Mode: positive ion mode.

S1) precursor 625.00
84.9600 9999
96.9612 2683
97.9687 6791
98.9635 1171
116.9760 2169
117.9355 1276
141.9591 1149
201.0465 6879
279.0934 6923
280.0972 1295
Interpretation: Reads as inorganic or metal-containing ion. Observed at 0.2 min.

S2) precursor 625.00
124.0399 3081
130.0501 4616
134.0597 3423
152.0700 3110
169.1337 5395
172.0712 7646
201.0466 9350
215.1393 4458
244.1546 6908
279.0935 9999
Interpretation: Reads as inorganic or metal-containing ion. This scan alone may not settle the call. Observed at 0.7 min.

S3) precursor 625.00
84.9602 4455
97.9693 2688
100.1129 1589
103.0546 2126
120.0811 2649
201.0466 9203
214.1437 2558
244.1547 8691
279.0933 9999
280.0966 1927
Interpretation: Reads as inorganic or metal-containing ion. This scan alone may not settle the call. Observed at 1.8 min.

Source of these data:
Source given for the study: cover crops
Study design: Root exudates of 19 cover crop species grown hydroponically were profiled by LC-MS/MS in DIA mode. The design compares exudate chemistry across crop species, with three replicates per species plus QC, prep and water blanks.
Sample: setting: hydroponic; material: root exudate; method: UPLC T3 column, positive mode, Q-TOF DIA
Title: CoverCrop RootExudates LCMS/MS DIA
